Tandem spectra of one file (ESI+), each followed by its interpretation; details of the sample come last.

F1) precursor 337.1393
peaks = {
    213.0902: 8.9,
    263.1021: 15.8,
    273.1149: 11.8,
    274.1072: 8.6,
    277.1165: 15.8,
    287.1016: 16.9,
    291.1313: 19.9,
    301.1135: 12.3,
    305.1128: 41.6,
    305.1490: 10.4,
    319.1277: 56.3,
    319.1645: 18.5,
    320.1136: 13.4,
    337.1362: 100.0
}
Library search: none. Formula: undetermined. Neutral losses: NH3 to 320.1136, H2O to 319.1277, CH4O to 305.1128. Elutes at 3.5 min.

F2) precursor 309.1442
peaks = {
    124.0757: (12.5, "C7H10NO+ loss of C8H11NO4"),
    217.0852: (8.8, "C13H13O3+ loss of C2H8N2O2"),
    245.1195: 9.8,
    246.1125: (11.1, "C14H16NO3+ loss of CH5NO2"),
    249.1222: (11.6, "C13H17N2O3+ loss of C2H4O2"),
    259.1072: (8.7, "C14H15N2O3+ loss of CH6O2"),
    263.1378: 18.8,
    264.1223: (13.3, "C14H18NO4+ loss of CH3NO"),
    267.1343: (10.4, "C13H19N2O4+ loss of C2H2O"),
    277.1182: (26.3, "C14H17N2O4+ loss of CH4O"),
    277.1546: 11.5,
    291.1326: 40.2,
    292.1178: (21.4, "C15H18NO5+ loss of NH3"),
    309.1438: (100.0, "C15H21N2O5+ precursor")
}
Ion formula C15H21N2O5+; adduct and structure open. Confidence 0.99. Elutes at 3.7 min.

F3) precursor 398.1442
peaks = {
    299.1277: 33.6,
    317.1018: (45.8, "C17H17O6+ loss of CH7NO3"),
    317.1384: 53.4,
    320.1142: (31.5, "C16H18NO6+ loss of C2H6O3"),
    335.1130: (50.6, "C17H19O7+ loss of CH5NO2"),
    335.1497: 32.9,
    345.0967: (34.7, "C18H17O7+ loss of 2 H2O + NH3"),
    345.1342: 67.8,
    363.1073: (78.1, "C18H19O8+ loss of H2O + NH3"),
    363.1448: 100.0,
    366.1164: 41.1,
    380.1308: 52.2,
    381.1189: (67.7, "C18H21O9+ loss of NH3"),
    381.1566: 66.7
}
Best ion formula, uncertain: C18H24NO9+. Confidence 0.89. Elutes at 3.9 min.

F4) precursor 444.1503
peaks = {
    303.1218: (43.5, "C17H19O5+ loss of C2H7NO6"),
    317.1021: (44.5, "C17H17O6+ loss of C2H9NO5"),
    331.1179: (44.8, "C18H19O6+ loss of CH7NO5"),
    345.0963: (44.8, "C18H17O7+ loss of CH9NO4"),
    345.1341: 77.4,
    349.0910: (48.3, "C17H17O8+ loss of C2H9NO3"),
    363.1074: (79.7, "C18H19O8+ loss of CH7NO3"),
    363.1449: 61.6,
    381.1144: 68.6,
    391.0930: 66.4,
    391.1443: 77.2,
    409.1122: (99.3, "C19H21O10+ loss of H2O + NH3"),
    409.1598: 100.0,
    427.1144: 53.4
}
Ion C19H26NO11+, likely [M+NH4]+ of C19H22O11; structure open. Confidence 0.87. Elutes at 3.7 min.
Ranked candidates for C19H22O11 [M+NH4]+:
  CC(C)(C)C1CC2OC(=O)C34OC5OC(=O)C(O)C51C23C(O)C1OC(=O)C(O)C14O 0.22
  none of these 0.78

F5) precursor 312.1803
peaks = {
    220.0974: 6.0,
    244.0968: 8.2,
    248.0913: 6.7,
    248.1272: (6.0, "C14H18NO3+ loss of C2H8O2"),
    250.1796: (7.1, "C15H24NO2+ loss of CH2O3"),
    266.1015: 6.8,
    266.1381: (6.0, "C14H20NO4+ loss of C2H6O"),
    276.1237: 6.5,
    276.1596: (7.5, "C16H22NO3+ loss of 2 H2O"),
    294.0975: 15.5,
    294.1346: 13.4,
    294.1702: (14.6, "C16H24NO4+ loss of H2O"),
    295.1244: 7.7,
    312.1802: (100.0, "C16H26NO5+ precursor")
}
Best ion formula, uncertain: C16H26NO5+. Confidence 0.86. Elutes at 3.2 min.

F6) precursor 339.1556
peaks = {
    173.0960: (14.0, "C12H13O+ loss of C4H10N2O5"),
    189.0905: (13.3, "C12H13O2+ loss of C4H10N2O4"),
    201.0910: (14.0, "C13H13O2+ loss of C3H10N2O4"),
    215.1062: (14.2, "C14H15O2+ loss of C2H8N2O4"),
    238.1078: (19.4, "C12H16NO4+ loss of C4H7NO2"),
    275.1294: 17.7,
    276.1230: (13.4, "C15H18NO4+ loss of CH5NO2"),
    289.1169: (16.5, "C15H17N2O4+ loss of CH6O2"),
    303.1248: 15.1,
    307.1286: (35.0, "C15H19N2O5+ loss of CH4O"),
    321.1015: 14.1,
    321.1428: 50.0,
    322.1299: (25.5, "C16H20NO6+ loss of NH3"),
    339.1559: (100.0, "C16H23N2O6+ precursor")
}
Best ion formula, uncertain: C16H23N2O6+. Confidence 0.57. Elutes at 3.7 min.

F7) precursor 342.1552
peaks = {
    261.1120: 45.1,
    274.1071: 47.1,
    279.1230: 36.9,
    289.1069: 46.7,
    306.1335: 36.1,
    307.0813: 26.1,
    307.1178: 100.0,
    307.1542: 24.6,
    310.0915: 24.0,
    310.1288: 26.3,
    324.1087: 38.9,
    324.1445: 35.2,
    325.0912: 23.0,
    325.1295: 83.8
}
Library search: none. Ranked ion formulas (unconfirmed): C16H24NO7+, score 0.88. Assuming C16H24NO7+: peaks explained: 325.1295 C16H21O7+, 324.1445 C16H22NO6+, 310.1288 C15H20NO6+, 307.1178 C16H19O6+, 306.1335 C16H20NO5+, 289.1069 C16H17O5+, 279.1230 C15H19O5+, 274.1071 C15H16NO4+, 261.1120 C15H17O4+. Neutral losses: NH3 to 325.1295, H2O to 324.1445, H2O + NH3 to 307.1178, 2 H2O to 306.1335. Elutes at 3.8 min.

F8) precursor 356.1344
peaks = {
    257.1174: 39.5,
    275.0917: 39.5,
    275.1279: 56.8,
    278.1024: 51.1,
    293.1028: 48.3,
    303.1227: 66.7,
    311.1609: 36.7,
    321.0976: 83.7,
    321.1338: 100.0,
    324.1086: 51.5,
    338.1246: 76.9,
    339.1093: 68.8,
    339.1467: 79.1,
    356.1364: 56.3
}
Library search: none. Formula: undetermined. Neutral losses: H2O to 338.1246, CH4O to 324.1086, H2O + NH3 to 321.0976. Elutes at 3.4 min.

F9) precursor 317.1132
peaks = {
    299.1023: (100.0, "C16H15N2O4+ loss of H2O"),
    317.1130: (53.6, "C16H17N2O5+ precursor")
}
Ion formula C16H17N2O5+; adduct and structure open. A better scan would help confirm this. Confidence 0.96. Elutes at 3.4 min.

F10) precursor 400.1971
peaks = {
    259.0967: 30.5,
    273.1125: (36.1, "C16H17O4+ loss of C3H13NO4"),
    287.0916: (27.2, "C16H15O5+ loss of C3H15NO3"),
    291.1224: (31.0, "C16H19O5+ loss of C3H11NO3"),
    301.1067: (35.9, "C17H17O5+ loss of C2H13NO3"),
    301.1429: (27.7, "C18H21O4+ loss of CH9NO4"),
    305.1018: (30.7, "C16H17O6+ loss of C3H13NO2"),
    319.1176: (67.2, "C17H19O6+ loss of C2H11NO2"),
    337.1283: (51.8, "C17H21O7+ loss of C2H9NO"),
    347.1124: 57.8,
    347.1497: (38.9, "C19H23O6+ loss of 2 H2O + NH3"),
    365.1230: 100.0,
    365.1605: (78.2, "C19H25O7+ loss of H2O + NH3"),
    383.1325: 70.4
}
Ion C19H30NO8+, likely [M+NH4]+ of C19H26O8; structure open. Confidence 0.94. Elutes at 3.8 min.

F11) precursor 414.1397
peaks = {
    273.1122: (31.9, "C16H17O4+ loss of C2H7NO6"),
    287.1276: (36.5, "C17H19O4+ loss of CH5NO6"),
    315.1224: 49.5,
    333.0963: (44.8, "C17H17O7+ loss of CH7NO3"),
    333.1333: 60.4,
    343.1182: 37.0,
    351.1077: (45.0, "C17H19O8+ loss of CH5NO2"),
    351.1452: 32.2,
    361.0909: (34.3, "C18H17O8+ loss of 2 H2O + NH3"),
    361.1287: 87.3,
    379.1013: (74.9, "C18H19O9+ loss of H2O + NH3"),
    379.1398: 100.0,
    397.1119: (38.8, "C18H21O10+ loss of NH3"),
    397.1568: 55.2
}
Ion C18H24NO10+, likely [M+NH4]+ of C18H20O10; structure open. Confidence 0.90. Elutes at 3.6 min.

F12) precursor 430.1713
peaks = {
    285.1120: (29.2, "C17H17O4+ loss of C2H11NO6"),
    303.0866: (31.1, "C16H15O6+ loss of C3H13NO4"),
    303.1225: (35.0, "C17H19O5+ loss of C2H9NO5"),
    317.1019: (36.4, "C17H17O6+ loss of C2H11NO4"),
    331.1176: (62.0, "C18H19O6+ loss of CH9NO4"),
    349.0918: (49.4, "C17H17O8+ loss of C2H11NO2"),
    349.1293: (59.4, "C18H21O7+ loss of CH7NO3"),
    359.1127: (42.3, "C19H19O7+ loss of H9NO3"),
    367.0984: 45.5,
    367.1434: 39.1,
    377.1238: (71.6, "C19H21O8+ loss of 2 H2O + NH3"),
    395.0958: 57.9,
    395.1384: 100.0,
    413.1496: 45.8
}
Ion C19H28NO10+, likely [M+NH4]+ of C19H24O10; structure open. Confidence 0.97. Elutes at 3.1 min.

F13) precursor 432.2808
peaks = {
    89.0598: (100.0, "C4H9O2+"),
    133.0860: (75.2, "C6H13O3+"),
    177.1125: (19.4, "C8H17O4+"),
    319.1178: 9.7,
    333.1333: 10.7,
    351.1073: 13.5,
    351.1449: 9.1,
    361.1286: 10.2,
    369.1175: 9.9,
    379.1013: 12.0,
    379.1402: 16.1,
    397.1029: 13.2,
    397.1578: 13.0,
    415.2532: (19.6, "C18H39O10+ loss of NH3")
}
Best ion formula, uncertain: C18H42NO10+. Confidence 0.66. Elutes at 3.9 min.

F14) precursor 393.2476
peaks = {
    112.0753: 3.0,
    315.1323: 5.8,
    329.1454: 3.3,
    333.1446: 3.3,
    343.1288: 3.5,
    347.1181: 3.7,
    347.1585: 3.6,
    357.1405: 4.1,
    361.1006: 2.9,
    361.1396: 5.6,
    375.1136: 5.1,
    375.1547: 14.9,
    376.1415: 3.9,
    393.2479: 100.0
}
Ion formula C18H34N4NaO4+; adduct and structure open. This ion alone may not settle the call. Elutes at 3.4 min.

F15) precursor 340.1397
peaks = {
    244.0971: (19.4, "C14H14NO3+ loss of C2H8O4"),
    262.1076: (28.0, "C14H16NO4+ loss of C2H6O3"),
    264.1593: 27.7,
    276.1236: (30.5, "C15H18NO4+ loss of CH2O2 + H2O"),
    282.1698: 21.8,
    290.1025: (35.8, "C15H16NO5+ loss of CH6O2"),
    304.1187: (31.2, "C16H18NO5+ loss of 2 H2O"),
    305.1035: (27.5, "C16H17O6+ loss of H2O + NH3"),
    308.1138: (19.2, "C15H18NO6+ loss of CH4O"),
    309.1301: 35.4,
    322.0921: 19.2,
    322.1292: (100.0, "C16H20NO6+ loss of H2O"),
    323.1156: 43.0,
    340.1407: (99.0, "C16H22NO7+ precursor")
}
Ion C16H22NO7+, likely [M+H]+ of C16H21NO7; structure open. Confidence 0.71. Elutes at 3.4 min.

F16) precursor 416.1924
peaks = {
    275.0913: 38.5,
    289.1067: (34.5, "C16H17O5+ loss of C3H13NO4"),
    303.0859: (33.7, "C16H15O6+ loss of C3H15NO3"),
    317.1019: (41.8, "C17H17O6+ loss of C2H13NO3"),
    318.2786: 51.5,
    321.0970: (38.9, "C16H17O7+ loss of C3H13NO2"),
    335.1124: (66.7, "C17H19O7+ loss of C2H11NO2"),
    345.1335: (35.6, "C19H21O6+ loss of H9NO3"),
    353.1233: (49.7, "C17H21O8+ loss of C2H9NO"),
    363.1072: 69.0,
    363.1445: (50.7, "C19H23O7+ loss of 2 H2O + NH3"),
    381.1179: 100.0,
    381.1558: (41.6, "C19H25O8+ loss of H2O + NH3"),
    399.1241: 42.7
}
Ion C19H30NO9+, likely [M+NH4]+ of C19H26O9; structure open. Confidence 0.94. Elutes at 3.8 min.

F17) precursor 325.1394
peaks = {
    124.0758: (89.3, "C7H10NO+"),
    173.0959: (15.7, "C12H13O+ loss of C3H8N2O5"),
    179.1180: (100.0, "C10H15N2O+ loss of C5H6O5"),
    248.0920: (17.4, "C13H14NO4+ loss of C2H7NO2"),
    263.1752: 83.6,
    265.1174: (20.1, "C13H17N2O4+ loss of C2H4O2"),
    279.1321: 24.5,
    280.1175: (24.3, "C14H18NO5+ loss of CH3NO"),
    289.1541: 43.7,
    293.1135: (71.1, "C14H17N2O5+ loss of CH4O"),
    307.1267: 53.2,
    307.1651: 43.7,
    308.1130: (30.0, "C15H18NO6+ loss of NH3"),
    325.1390: (78.6, "C15H21N2O6+ precursor")
}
Ion C15H21N2O6+, likely [M+H]+ of C15H20N2O6; structure open. A better scan would help confirm this. Confidence 0.80. Elutes at 3.5 min.

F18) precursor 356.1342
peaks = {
    257.1172: 29.4,
    275.1286: 56.2,
    293.1029: (44.0, "C15H17O6+ loss of CH5NO2"),
    293.1391: 28.3,
    303.1234: 62.7,
    306.0955: 32.0,
    310.1301: (27.9, "C15H20NO6+ loss of CH2O2"),
    321.0966: (70.5, "C16H17O7+ loss of H2O + NH3"),
    321.1349: 100.0,
    324.1092: (36.9, "C15H18NO7+ loss of CH4O"),
    338.1254: 42.3,
    339.1075: (52.8, "C16H19O8+ loss of NH3"),
    339.1460: 88.0,
    356.1363: (27.9, "C16H22NO8+ precursor")
}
Ion formula C16H22NO8+; adduct and structure open. This ion alone may not settle the call. Confidence 0.96. Elutes at 3.9 min.

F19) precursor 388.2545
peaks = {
    89.0598: (100.0, "C4H9O2+ from *CCOCCO"),
    133.0859: (73.2, "C6H13O3+ from *CCOCCOCCO"),
    177.1122: (22.0, "C8H17O4+ from *CCOCCOCCOCCO"),
    261.1119: 4.8,
    289.1067: 6.7,
    293.1019: 5.2,
    307.1171: 9.6,
    317.1021: 5.3,
    325.1280: 6.8,
    335.1122: 11.5,
    353.0856: 4.7,
    353.1233: 15.3,
    371.1325: 5.9,
    371.2277: (27.8, "C16H35O9+ loss of NH3")
}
[M+NH4]+ of C16H34O9, probably Octaethylene glycol, OCCOCCOCCOCCOCCOCCOCCOCCO. Likely class: Organooxygen compounds. Confidence 0.87. Elutes at 3.6 min.
Ranked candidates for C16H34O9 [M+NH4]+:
  Octaethylene glycol, OCCOCCOCCOCCOCCOCCOCCOCCO 0.87
  none of these 0.13

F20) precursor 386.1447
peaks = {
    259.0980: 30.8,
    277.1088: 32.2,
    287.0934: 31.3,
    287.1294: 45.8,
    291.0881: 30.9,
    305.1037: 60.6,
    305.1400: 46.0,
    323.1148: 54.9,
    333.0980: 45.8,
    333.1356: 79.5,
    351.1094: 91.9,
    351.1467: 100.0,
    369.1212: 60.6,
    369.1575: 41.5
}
Ion formula C17H24NO9+; adduct and structure open. A better scan would help confirm this. Elutes at 3.9 min.

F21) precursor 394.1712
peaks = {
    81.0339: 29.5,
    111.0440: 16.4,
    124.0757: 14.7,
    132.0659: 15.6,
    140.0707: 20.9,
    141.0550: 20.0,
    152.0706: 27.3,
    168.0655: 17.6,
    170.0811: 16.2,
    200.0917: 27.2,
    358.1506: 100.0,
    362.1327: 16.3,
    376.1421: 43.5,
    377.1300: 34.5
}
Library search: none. Formula: undetermined. Neutral losses: 2 H2O to 358.1506. Low-mass fragments fit 152.0706 C8H10NO2+, 141.0550 C7H9O3+, 140.0707 C7H10NO2+, 132.0659 C5H10NO3+, 124.0757 C7H10NO+, 111.0440 C6H7O2+, 81.0339 C5H5O+. Elutes at 3.1 min.

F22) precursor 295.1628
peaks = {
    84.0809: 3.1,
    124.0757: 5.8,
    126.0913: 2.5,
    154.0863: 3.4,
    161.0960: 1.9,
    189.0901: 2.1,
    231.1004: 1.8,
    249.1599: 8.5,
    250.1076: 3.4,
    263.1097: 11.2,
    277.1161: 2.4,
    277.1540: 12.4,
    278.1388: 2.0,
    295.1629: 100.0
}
Ion formula C13H24N2NaO4+; adduct and structure open. This ion alone may not settle the call. Elutes at 3.9 min.

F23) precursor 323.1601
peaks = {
    173.0968: (5.3, "C12H13O+ loss of C4H10N2O4"),
    231.1026: (5.4, "C14H15O3+ loss of C2H8N2O2"),
    237.1238: (8.7, "C12H17N2O3+ loss of C4H6O2"),
    259.0991: 5.5,
    263.1015: (5.4, "C13H15N2O4+ loss of C3H8O"),
    273.1230: (6.9, "C15H17N2O3+ loss of CH6O2"),
    277.1158: 8.5,
    277.1528: 5.3,
    291.0987: 12.5,
    291.1342: (11.4, "C15H19N2O4+ loss of CH4O"),
    305.1112: 22.3,
    305.1489: (28.9, "C16H21N2O4+ loss of H2O"),
    306.1345: (10.9, "C16H20NO5+ loss of NH3"),
    323.1608: (100.0, "C16H23N2O5+ precursor")
}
Ion formula C16H23N2O5+; adduct and structure open. A better scan would help confirm this. Confidence 0.97. Elutes at 3.4 min.

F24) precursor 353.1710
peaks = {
    219.1137: (15.5, "C12H15N2O2+ loss of C5H10O4"),
    275.1006: 2.6,
    289.1107: 4.1,
    293.1125: (3.4, "C14H17N2O5+ loss of C3H8O"),
    303.0968: 3.4,
    307.1252: 4.2,
    317.1089: 3.4,
    321.1084: 5.6,
    321.1457: (3.6, "C16H21N2O5+ loss of CH4O"),
    335.1222: 11.6,
    335.1604: (10.0, "C17H23N2O5+ loss of H2O"),
    336.1072: 4.3,
    336.1483: 3.2,
    353.1718: (100.0, "C17H25N2O6+ precursor")
}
Best ion formula, uncertain: C17H25N2O6+. A better scan would help confirm this. Confidence 0.73. Elutes at 3.1 min.

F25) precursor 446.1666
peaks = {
    243.1021: (31.9, "C15H15O3+"),
    259.0960: 42.1,
    287.0916: (40.0, "C16H15O5+ loss of C3H13NO6"),
    305.1016: (40.6, "C16H17O6+ loss of C3H11NO5"),
    319.1176: (32.9, "C17H19O6+ loss of C2H9NO5"),
    333.0965: (53.5, "C17H17O7+ loss of C2H11NO4"),
    347.1126: (74.0, "C18H19O7+ loss of CH9NO4"),
    351.1075: (44.6, "C17H19O8+ loss of C2H9NO3"),
    365.1237: (79.3, "C18H21O8+ loss of CH7NO3"),
    375.1042: 40.7,
    383.1347: (49.6, "C18H23O9+ loss of CH5NO2"),
    393.1149: 83.7,
    393.1569: 31.6,
    411.1288: (100.0, "C19H23O10+ loss of H2O + NH3")
}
Best ion formula, uncertain: C19H28NO11+. Confidence 0.69. Elutes at 3.7 min.

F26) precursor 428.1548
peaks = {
    263.0883: 37.0,
    301.1069: (33.8, "C17H17O5+ loss of C2H9NO5"),
    329.1015: (40.1, "C18H17O6+ loss of CH9NO4"),
    329.1393: 27.5,
    347.1129: (72.1, "C18H19O7+ loss of CH7NO3"),
    347.1500: 31.1,
    357.1335: 25.8,
    365.1241: (44.0, "C18H21O8+ loss of CH5NO2"),
    375.1067: (62.9, "C19H19O8+ loss of 2 H2O + NH3"),
    375.1452: 44.4,
    393.1149: 100.0,
    393.1568: 35.6,
    411.1267: (59.5, "C19H23O10+ loss of NH3"),
    428.1540: (29.5, "C19H26NO10+ precursor")
}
Ion C19H26NO10+, likely [M+NH4]+ of C19H22O10; structure open. Confidence 0.88. Elutes at 3.4 min.

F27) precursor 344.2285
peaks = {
    89.0598: (100.0, "C4H9O2+"),
    114.0914: 16.2,
    133.0860: (73.1, "C6H13O3+"),
    177.1123: (19.1, "C8H17O4+ loss of C6H17NO4"),
    244.2018: 8.4,
    263.0904: 8.9,
    281.1031: 10.7,
    291.1239: 8.0,
    309.0979: 16.3,
    309.1340: 9.4,
    326.2435: 8.5,
    327.1089: 12.4,
    327.1446: 7.3,
    327.2003: (39.3, "C14H31O8+ loss of NH3")
}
[M+NH4]+ of C14H30O8; probably heptaethylene glycol, OCCOCCOCCOCCOCCOCCOCCO or a near isomer. Confidence 0.89. Elutes at 3.3 min.
Ranked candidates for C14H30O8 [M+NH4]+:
  heptaethylene glycol, OCCOCCOCCOCCOCCOCCOCCO 0.14
  none of these 0.86

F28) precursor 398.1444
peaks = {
    299.1282: 35.1,
    317.1028: (51.8, "C17H17O6+ loss of CH7NO3"),
    317.1389: 31.7,
    327.1223: 32.0,
    335.1139: (49.6, "C17H19O7+ loss of CH5NO2"),
    345.0969: (34.7, "C18H17O7+ loss of 2 H2O + NH3"),
    345.1340: 58.2,
    362.1256: 31.1,
    363.1091: (100.0, "C18H19O8+ loss of H2O + NH3"),
    363.1454: 69.7,
    380.1339: (51.5, "C18H22NO8+ loss of H2O"),
    381.1139: 87.4,
    381.1591: 46.2,
    398.1441: (35.6, "C18H24NO9+ precursor")
}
Best ion formula, uncertain: C18H24NO9+. Confidence 0.89. Elutes at 3.5 min.

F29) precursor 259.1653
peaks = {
    100.0757: (100.0, "C5H10NO+ loss of C7H13NO3"),
    111.0441: (7.1, "C6H7O2+ loss of C6H16N2O2"),
    114.0914: (72.7, "C6H12NO+ loss of C6H11NO3"),
    115.0754: (27.8, "C6H11O2+ loss of C6H12N2O2"),
    128.0707: (11.6, "C6H10NO2+ loss of C6H13NO2"),
    129.0910: (19.7, "C7H13O2+ loss of C5H10N2O2"),
    146.1176: (46.0, "C7H16NO2+ loss of C5H7NO2"),
    164.1070: (14.5, "C10H14NO+ loss of C2H9NO3"),
    192.1019: (55.0, "C11H14NO2+ loss of CH9NO2"),
    210.1124: (30.2, "C11H16NO3+ loss of CH7NO"),
    214.1436: (14.8, "C11H20NO3+ loss of CH3NO"),
    227.1758: 6.9,
    242.1391: (53.0, "C12H20NO4+ loss of NH3"),
    242.1756: 84.4
}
Ion C12H23N2O4+, likely [M+H]+ of C12H22N2O4; structure open. Confidence 0.88. Elutes at 3.5 min.

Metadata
Source given for the study: environmental samples
Mass spectrometer: Q Exactive
Preparation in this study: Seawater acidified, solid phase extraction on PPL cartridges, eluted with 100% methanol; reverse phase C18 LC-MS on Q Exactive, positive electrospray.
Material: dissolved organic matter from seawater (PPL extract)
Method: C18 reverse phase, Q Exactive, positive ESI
Extract: solid phase extraction (PPL), methanol
Title: Lab ETNP 2017 and 2018
